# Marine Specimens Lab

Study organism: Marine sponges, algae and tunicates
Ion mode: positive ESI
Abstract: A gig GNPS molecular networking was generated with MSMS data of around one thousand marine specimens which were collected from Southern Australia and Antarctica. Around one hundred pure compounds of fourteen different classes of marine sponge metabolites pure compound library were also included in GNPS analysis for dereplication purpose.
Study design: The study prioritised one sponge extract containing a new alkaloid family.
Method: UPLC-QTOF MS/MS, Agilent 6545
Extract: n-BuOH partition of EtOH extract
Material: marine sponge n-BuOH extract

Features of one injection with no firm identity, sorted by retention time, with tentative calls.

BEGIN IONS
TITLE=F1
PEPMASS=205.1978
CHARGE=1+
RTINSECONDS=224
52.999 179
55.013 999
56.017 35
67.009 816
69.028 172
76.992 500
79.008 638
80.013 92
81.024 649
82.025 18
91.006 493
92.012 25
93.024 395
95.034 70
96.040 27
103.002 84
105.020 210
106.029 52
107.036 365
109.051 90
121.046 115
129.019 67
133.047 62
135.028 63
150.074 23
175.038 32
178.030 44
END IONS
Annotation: Unknown.

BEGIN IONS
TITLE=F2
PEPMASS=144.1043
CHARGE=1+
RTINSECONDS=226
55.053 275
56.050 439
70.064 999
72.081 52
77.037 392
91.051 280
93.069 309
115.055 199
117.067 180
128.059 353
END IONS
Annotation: Unassigned.

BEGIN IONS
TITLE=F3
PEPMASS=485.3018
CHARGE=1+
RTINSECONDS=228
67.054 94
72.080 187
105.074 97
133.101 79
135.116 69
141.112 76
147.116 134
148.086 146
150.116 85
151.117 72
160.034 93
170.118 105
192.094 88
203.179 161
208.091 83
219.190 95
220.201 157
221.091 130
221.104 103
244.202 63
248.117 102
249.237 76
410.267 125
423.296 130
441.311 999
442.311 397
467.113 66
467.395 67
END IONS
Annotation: Losses from the precursor: CO2 to 441.311. By mass alone: 133.101 C10H13+, 72.080 C4H10N+.

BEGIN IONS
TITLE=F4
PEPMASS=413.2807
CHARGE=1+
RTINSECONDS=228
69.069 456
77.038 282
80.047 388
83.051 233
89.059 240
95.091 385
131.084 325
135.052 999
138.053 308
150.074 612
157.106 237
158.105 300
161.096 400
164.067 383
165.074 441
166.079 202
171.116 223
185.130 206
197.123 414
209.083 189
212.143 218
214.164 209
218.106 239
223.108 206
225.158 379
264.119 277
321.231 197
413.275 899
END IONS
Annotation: By mass alone: 89.059 C4H9O2+, 69.069 C5H9+. Possible markers: 89.059 (polyethylene glycol unit).

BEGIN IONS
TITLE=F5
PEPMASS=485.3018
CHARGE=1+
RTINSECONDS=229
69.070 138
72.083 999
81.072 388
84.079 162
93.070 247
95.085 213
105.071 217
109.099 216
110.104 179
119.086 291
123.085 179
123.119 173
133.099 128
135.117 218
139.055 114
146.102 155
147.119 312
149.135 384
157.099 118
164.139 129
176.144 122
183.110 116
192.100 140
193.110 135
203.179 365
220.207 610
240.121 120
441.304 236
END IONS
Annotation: By mass alone: 119.086 C9H11+, 93.070 C7H9+, 84.079 C5H10N+, 69.070 C5H9+. Possible markers: 84.079 (lysine or pipecolate immonium).

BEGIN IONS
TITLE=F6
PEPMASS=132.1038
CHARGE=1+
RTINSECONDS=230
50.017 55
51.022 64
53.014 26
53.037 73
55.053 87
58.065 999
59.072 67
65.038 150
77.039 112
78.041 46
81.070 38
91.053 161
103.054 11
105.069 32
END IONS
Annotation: Not annotated.

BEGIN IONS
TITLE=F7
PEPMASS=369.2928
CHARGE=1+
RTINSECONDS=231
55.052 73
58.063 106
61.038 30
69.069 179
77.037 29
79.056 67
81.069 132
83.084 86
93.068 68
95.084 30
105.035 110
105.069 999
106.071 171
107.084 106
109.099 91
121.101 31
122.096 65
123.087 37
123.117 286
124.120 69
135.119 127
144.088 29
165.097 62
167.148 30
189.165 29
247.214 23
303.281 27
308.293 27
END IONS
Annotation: By mass alone: 123.117 C9H15+, 83.084 C6H11+, 79.056 C6H7+, 69.069 C5H9+.

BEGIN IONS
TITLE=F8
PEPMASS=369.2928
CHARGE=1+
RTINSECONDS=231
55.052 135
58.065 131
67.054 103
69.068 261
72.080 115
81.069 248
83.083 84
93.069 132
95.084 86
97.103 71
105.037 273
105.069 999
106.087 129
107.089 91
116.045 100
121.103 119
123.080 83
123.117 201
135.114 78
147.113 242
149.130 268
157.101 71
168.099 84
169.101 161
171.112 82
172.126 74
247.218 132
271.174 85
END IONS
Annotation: By mass alone: 169.101 C13H13+, 106.087 C4H12NO2+, 72.080 C4H10N+, 58.065 C3H8N+.

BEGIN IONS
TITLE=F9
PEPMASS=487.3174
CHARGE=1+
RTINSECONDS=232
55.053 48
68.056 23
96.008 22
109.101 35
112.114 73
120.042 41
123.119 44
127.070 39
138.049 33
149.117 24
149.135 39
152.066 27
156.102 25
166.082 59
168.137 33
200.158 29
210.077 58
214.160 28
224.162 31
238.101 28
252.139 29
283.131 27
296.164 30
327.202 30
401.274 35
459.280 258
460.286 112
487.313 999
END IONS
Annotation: Tentative composition C24H49NaO6P+. Another ion of the same compound would help confirm this.

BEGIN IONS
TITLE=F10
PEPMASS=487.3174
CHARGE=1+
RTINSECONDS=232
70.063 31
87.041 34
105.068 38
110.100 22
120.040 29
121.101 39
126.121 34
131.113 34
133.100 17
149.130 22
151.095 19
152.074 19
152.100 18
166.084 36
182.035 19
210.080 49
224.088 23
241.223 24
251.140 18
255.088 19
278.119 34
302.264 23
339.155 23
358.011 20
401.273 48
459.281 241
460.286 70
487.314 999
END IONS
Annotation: Tentative composition C24H49NaO6P+. Another ion of the same compound would help confirm this.
Assigned peaks: m/z 121.101 C9H13+; m/z 459.281 C22H45NaO6P+ (loss of C2H4); m/z 487.314 precursor

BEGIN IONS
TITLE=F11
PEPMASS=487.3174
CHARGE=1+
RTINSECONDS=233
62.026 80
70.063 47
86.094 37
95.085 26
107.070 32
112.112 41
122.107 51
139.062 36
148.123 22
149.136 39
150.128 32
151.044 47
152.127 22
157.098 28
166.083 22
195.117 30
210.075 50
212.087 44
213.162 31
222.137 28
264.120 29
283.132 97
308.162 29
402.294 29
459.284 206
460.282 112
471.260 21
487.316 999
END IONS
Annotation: Tentative composition C24H49NaO6P+. Another ion of the same compound would help confirm this.

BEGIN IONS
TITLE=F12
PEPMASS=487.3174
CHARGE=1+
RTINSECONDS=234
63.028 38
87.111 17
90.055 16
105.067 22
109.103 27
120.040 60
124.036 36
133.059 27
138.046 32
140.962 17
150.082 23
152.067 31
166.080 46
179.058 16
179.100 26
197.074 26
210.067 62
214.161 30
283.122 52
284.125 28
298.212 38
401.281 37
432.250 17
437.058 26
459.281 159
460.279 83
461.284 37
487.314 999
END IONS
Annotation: Tentative composition C24H49NaO6P+. Another ion of the same compound would help confirm this.

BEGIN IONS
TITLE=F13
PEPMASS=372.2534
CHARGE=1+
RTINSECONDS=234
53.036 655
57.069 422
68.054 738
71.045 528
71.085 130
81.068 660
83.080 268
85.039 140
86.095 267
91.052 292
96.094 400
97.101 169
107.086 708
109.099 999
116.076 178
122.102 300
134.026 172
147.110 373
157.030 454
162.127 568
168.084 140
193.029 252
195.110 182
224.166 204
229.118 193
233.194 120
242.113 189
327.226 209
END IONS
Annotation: By mass alone: 107.086 C8H11+, 97.101 C7H13+, 86.095 C5H12N+, 85.039 C3H5N2O+, 71.085 C5H11+, 57.069 C4H9+. Possible markers: 86.095 (leucine or isoleucine immonium).

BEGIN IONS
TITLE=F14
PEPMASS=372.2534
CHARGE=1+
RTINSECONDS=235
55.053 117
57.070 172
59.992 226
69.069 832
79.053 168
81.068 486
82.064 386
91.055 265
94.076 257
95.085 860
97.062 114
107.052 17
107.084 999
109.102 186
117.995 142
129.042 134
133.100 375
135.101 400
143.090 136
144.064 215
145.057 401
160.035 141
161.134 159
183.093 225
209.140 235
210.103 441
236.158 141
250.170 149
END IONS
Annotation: By mass alone: 135.101 C6H15O3+, 109.102 C8H13+, 91.055 C7H7+, 69.069 C5H9+, 57.070 C4H9+, 55.053 C4H7+. Possible markers: 91.055 (benzyl or tropylium).

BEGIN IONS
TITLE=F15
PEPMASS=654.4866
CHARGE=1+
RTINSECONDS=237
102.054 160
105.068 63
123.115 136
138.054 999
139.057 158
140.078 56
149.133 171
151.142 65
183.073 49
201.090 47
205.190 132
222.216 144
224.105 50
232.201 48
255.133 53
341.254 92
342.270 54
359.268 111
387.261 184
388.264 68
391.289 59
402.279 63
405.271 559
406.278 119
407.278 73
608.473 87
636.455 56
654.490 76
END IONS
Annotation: By mass alone: 149.133 C11H17+, 102.054 C4H8NO2+.

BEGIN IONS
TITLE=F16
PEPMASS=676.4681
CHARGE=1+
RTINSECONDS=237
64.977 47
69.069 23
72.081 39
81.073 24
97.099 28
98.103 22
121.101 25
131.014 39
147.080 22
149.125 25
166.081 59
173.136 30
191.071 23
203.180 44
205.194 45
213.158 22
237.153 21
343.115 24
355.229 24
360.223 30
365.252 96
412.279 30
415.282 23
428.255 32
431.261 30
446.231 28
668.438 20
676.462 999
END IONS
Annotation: By mass alone: 72.081 C4H10N+, 69.069 C5H9+.

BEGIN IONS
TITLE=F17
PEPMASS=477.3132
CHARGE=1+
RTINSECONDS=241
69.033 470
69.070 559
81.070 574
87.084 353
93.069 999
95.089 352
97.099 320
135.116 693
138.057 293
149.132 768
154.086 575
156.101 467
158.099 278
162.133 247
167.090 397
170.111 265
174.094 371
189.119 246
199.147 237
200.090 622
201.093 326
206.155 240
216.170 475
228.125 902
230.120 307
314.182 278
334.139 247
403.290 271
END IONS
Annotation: By mass alone: 81.070 C6H9+, 69.070 C5H9+.

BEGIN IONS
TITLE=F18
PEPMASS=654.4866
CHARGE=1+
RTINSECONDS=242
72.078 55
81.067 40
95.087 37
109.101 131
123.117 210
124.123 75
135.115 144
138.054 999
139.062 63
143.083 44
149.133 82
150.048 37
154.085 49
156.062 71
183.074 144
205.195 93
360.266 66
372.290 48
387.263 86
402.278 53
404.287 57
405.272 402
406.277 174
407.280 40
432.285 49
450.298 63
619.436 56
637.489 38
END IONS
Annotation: By mass alone: 149.133 C11H17+, 123.117 C9H15+, 109.101 C8H13+.

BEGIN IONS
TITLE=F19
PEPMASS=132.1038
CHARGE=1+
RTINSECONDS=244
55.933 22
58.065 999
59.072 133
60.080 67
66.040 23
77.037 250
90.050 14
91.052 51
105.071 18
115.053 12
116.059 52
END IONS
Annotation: No confident match or formula.
